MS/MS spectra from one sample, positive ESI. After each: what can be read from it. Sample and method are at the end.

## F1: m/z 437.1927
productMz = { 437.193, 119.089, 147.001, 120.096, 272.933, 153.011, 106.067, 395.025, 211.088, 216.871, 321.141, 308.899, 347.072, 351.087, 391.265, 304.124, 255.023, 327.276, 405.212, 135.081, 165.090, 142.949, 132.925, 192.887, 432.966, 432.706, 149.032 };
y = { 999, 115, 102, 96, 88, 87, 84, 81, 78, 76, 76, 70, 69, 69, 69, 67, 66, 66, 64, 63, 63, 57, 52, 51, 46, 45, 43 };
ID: Tentative composition C24H30NaO6+. A better scan would help confirm this. Eluted at 6.1 min.

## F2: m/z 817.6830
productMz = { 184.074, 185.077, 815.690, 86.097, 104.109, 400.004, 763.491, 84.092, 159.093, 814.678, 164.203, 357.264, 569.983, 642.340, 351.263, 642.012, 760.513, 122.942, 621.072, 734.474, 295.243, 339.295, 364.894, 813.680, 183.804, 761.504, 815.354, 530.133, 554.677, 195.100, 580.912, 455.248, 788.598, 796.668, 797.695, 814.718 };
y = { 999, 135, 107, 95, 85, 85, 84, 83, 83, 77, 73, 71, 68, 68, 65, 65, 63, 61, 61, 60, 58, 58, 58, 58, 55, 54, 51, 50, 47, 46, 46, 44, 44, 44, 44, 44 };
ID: Likely the lipid PC O-38:2 (C46H90NO7P, [M+NH4]+). A better scan would help confirm this. Eluted at 7.9 min.

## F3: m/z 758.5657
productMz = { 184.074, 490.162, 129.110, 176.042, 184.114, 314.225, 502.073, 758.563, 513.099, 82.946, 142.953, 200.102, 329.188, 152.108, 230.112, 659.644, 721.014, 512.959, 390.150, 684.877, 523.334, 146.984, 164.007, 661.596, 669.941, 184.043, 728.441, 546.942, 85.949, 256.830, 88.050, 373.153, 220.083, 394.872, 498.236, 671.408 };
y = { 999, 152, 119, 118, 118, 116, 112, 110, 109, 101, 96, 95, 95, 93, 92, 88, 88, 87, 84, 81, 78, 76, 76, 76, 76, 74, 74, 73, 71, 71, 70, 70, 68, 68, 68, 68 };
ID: Tentative composition C42H81NO8P+. Eluted at 6.7 min.

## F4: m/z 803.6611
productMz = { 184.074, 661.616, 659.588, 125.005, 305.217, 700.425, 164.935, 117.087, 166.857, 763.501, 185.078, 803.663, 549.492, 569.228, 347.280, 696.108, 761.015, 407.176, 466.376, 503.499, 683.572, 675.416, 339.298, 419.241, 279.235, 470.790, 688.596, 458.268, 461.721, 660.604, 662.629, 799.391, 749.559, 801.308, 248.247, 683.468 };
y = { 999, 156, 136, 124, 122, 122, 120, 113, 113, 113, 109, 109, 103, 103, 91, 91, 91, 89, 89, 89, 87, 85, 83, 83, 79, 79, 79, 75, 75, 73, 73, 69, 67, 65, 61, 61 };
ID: The ion is C45H92N2O7P+. A better scan would help confirm this. Eluted at 8.1 min.

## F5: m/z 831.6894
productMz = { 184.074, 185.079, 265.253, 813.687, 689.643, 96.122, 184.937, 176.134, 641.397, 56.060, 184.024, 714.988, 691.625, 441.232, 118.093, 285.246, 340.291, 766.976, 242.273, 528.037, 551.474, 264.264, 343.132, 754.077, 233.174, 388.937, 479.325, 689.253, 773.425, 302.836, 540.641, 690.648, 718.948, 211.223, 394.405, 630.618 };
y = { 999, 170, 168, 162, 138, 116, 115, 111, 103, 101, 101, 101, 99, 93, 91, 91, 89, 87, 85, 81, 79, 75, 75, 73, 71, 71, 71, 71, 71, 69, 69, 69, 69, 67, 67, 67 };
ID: A weak lead: SM 42:0;O4, C47H97N2O8P, [M+H-H2O]+. A better scan would help confirm this. Eluted at 7.3 min.

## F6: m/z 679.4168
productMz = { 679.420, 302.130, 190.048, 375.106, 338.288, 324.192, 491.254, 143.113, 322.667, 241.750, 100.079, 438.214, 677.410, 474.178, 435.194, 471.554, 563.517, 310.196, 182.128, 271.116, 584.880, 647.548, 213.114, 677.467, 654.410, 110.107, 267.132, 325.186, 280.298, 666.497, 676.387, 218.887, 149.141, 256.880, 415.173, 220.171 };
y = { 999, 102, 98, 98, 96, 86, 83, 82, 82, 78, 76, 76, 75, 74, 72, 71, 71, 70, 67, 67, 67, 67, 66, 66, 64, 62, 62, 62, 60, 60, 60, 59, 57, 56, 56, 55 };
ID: Tentative composition C39H60NaO8+. Another ion of the same compound would help confirm this. Eluted at 8.5 min.

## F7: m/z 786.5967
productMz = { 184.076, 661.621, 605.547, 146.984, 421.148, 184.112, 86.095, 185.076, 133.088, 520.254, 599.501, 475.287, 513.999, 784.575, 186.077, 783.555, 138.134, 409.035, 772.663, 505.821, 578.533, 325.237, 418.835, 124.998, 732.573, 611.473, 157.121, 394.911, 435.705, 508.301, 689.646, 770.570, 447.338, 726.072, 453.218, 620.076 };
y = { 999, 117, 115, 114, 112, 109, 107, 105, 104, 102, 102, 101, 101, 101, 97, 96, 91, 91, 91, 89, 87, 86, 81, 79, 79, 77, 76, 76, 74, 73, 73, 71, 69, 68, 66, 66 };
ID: Tentative composition C44H85NO8P+. Likely class: Glycerophospholipids. Eluted at 8.3 min.

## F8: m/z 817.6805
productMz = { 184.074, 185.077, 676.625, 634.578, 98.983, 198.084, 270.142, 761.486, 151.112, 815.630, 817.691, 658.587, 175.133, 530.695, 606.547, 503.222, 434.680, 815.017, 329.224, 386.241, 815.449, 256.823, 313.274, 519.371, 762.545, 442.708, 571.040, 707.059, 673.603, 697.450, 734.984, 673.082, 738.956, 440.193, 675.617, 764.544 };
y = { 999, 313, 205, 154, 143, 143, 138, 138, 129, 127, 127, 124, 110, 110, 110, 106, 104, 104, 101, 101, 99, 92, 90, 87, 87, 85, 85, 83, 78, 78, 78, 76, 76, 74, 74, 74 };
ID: Likely the lipid PC O-38:2 (C46H90NO7P, [M+NH4]+). Eluted at 7.4 min.

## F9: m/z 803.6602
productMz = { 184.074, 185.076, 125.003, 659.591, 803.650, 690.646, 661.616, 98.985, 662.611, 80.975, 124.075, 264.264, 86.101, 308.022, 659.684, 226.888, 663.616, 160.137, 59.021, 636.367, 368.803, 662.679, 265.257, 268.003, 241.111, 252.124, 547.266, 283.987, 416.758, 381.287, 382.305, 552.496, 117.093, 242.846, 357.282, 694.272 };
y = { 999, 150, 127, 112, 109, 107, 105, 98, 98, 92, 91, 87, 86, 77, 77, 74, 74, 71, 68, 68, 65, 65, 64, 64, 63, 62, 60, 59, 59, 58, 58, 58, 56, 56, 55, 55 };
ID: Likely formula C45H88NO7P ([M+NH4]+, ion C45H92N2O7P+). Eluted at 9.3 min.

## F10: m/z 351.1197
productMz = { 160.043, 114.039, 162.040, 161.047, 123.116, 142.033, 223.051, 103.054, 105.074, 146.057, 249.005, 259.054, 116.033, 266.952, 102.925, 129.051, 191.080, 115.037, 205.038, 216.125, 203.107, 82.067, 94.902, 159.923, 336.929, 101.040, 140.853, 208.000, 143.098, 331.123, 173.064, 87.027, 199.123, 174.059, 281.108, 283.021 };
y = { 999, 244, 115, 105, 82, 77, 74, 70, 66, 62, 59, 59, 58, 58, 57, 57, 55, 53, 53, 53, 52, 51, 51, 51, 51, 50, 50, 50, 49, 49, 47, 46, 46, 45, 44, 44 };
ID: Small ions: 116.033 C4H6NO3+, 103.054 C8H7+, 82.067 C5H8N+. Eluted at 3.5 min.

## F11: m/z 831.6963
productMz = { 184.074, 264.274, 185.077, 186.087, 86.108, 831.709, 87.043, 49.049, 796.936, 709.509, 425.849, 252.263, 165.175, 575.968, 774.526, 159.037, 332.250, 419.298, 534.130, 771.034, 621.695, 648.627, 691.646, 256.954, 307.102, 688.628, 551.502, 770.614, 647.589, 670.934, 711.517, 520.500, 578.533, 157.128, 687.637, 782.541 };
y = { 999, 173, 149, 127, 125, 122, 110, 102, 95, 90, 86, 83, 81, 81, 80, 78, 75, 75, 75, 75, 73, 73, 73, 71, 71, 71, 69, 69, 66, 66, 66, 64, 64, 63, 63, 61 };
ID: A weak lead: SM 42:0;O4, C47H97N2O8P, [M+H-H2O]+. Eluted at 7.8 min.

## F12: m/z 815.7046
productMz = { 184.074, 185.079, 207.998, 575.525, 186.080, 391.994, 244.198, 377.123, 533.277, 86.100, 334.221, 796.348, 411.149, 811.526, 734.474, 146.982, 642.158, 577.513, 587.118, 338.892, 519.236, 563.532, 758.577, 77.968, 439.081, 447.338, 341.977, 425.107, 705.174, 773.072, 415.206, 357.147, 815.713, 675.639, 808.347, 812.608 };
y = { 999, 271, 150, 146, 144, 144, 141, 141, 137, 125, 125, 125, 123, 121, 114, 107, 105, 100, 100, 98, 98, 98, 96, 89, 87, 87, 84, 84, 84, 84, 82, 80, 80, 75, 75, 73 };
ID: A weak lead: SM 42:1;O2, C47H95N2O6P, [M+H]+. Eluted at 7.6 min.

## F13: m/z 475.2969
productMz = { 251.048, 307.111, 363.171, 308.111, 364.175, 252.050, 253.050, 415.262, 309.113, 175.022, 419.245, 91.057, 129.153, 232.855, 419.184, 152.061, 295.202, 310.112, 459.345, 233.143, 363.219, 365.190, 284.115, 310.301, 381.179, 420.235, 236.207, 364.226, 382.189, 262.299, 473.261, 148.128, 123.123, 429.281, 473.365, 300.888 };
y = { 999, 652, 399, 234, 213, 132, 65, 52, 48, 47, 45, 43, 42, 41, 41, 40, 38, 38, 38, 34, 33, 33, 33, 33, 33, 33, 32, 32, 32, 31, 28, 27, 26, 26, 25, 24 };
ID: Likely formula C28H43O4P ([M+H]+, ion C28H44O4P+). A better scan would help confirm this. Eluted at 8.2 min.
Structure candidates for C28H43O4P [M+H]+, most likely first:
  0.24 CC(C)(C)CC(C)(C)c1ccc(OP(=O)(O)Oc2ccc(C(C)(C)CC(C)(C)C)cc2)cc1
  0.22 bis(4-tert-butylphenyl) 2-ethylhexyl phosphate, CCCCC(CC)COP(=O)(Oc1ccc(C(C)(C)C)cc1)Oc1ccc(C(C)(C)C)cc1
  0.03 2-hexyldecyl diphenyl phosphate, CCCCCCCCC(CCCCCC)COP(=O)(Oc1ccccc1)Oc1ccccc1
  0.51 not listed

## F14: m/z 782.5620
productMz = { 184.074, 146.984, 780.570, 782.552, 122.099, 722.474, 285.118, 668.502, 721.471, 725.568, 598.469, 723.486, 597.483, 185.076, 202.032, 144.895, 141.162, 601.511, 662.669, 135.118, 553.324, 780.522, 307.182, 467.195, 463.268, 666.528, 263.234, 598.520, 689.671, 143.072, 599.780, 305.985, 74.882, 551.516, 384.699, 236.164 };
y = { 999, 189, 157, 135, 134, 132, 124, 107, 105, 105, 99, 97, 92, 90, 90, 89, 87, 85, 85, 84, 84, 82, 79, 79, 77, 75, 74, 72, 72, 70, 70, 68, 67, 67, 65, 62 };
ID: Tentative composition C42H82NNaO8P+. Likely class: Glycerophospholipids. A better scan would help confirm this. Eluted at 9.0 min.

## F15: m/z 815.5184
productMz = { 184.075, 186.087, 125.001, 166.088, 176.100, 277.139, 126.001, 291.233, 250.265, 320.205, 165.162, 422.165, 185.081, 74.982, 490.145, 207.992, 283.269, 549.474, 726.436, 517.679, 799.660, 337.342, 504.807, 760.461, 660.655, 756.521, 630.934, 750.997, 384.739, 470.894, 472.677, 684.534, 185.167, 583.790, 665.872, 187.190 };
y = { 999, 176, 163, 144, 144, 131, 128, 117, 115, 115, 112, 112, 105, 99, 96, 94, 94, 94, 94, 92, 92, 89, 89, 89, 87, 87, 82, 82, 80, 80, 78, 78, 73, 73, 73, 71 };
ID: Tentative composition C42H76N2O11P+. Eluted at 7.3 min.

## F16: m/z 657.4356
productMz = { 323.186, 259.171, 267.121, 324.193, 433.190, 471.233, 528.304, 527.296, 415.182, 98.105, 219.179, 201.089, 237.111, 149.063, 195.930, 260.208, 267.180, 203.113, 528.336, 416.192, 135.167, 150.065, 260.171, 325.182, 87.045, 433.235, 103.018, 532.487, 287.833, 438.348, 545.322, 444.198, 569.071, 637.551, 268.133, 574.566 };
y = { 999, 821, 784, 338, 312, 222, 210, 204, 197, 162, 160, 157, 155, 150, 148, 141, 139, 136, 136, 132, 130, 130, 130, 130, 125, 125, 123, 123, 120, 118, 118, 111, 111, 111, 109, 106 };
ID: Tentative composition C39H61O8+. A better scan would help confirm this. Eluted at 8.5 min.
Structure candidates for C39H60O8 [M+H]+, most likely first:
  0.24 CC(C)(C)c1cc(CCC(=O)OCC(CO)(CO)COC(=O)CCc2cc(C(C)(C)C)c(O)c(C(C)(C)C)c2)cc(C(C)(C)C)c1O
  0.08 CC(C)(C)c1cc(CCC(=O)OCC(C)(COC(=O)CCc2cc(C(C)(C)C)c(O)c(C(C)(C)C)c2)C(O)O)cc(C(C)(C)C)c1O
  0.68 not listed

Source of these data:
Acquired on: maXis
Study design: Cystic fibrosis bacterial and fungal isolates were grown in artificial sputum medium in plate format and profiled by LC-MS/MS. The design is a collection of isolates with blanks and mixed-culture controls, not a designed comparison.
Sample: run type: blank
Dataset: CF Strains ASM Media
Keywords: Cystic Fibrosis, isolates, pathogen
